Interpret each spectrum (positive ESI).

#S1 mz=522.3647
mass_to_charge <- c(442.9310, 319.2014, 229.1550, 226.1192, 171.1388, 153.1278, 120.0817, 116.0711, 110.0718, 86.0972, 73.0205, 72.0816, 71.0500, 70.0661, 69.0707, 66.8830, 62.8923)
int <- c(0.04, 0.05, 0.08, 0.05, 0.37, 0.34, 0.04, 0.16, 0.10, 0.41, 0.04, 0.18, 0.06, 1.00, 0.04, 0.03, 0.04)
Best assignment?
Low-mass fragments fit 171.1388 C10H19O2+, 153.1278 C10H17O+, 116.0711 C5H10NO2+, 110.0718 C5H8N3+, 86.0972 C5H12N+. Often a marker: 86.0972 (leucine or isoleucine immonium); isomers are possible. Eluted at 732 s.

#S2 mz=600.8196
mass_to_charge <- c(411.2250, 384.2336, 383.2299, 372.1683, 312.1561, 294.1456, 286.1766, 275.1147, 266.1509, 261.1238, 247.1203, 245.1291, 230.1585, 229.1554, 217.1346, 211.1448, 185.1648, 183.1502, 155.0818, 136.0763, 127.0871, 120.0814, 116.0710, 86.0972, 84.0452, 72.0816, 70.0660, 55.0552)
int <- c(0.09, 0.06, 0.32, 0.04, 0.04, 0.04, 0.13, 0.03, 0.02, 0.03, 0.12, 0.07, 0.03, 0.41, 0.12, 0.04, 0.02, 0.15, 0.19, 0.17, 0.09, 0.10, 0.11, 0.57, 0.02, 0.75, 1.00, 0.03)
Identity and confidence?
Low-mass fragments fit 155.0818 C7H11N2O2+, 136.0763 C8H10NO+, 127.0871 C6H11N2O+, 120.0814 C8H10N+, 116.0710 C5H10NO2+, 86.0972 C5H12N+. Often a marker: 136.0763 (tyrosine immonium), 86.0972 (leucine or isoleucine immonium); isomers are possible. Eluted at 735 s.

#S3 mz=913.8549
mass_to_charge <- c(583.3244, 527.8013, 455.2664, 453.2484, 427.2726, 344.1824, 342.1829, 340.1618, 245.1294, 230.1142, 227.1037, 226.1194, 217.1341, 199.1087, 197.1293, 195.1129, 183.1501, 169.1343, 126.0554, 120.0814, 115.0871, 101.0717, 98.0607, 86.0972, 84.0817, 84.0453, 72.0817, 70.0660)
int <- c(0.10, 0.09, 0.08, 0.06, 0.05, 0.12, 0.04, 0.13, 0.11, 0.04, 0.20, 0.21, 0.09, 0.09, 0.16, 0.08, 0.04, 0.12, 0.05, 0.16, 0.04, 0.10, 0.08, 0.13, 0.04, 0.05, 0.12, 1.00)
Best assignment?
Low-mass fragments fit 169.1343 C9H17N2O+, 120.0814 C8H10N+, 101.0717 C4H9N2O+, 98.0607 C5H8NO+, 86.0972 C5H12N+. Often a marker: 120.0814 (phenylalanine immonium); isomers are possible. Eluted at 737 s.

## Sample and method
Species: Pseudomonas frederiksbergensis
Mass spectrometer: Q Exactive
Preparation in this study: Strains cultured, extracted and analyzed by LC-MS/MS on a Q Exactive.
Strain: OS210
Study: Tiny Earth JGI strains Batch 1
Tags: Tiny Earth, JGI, Antibiotic Discovery
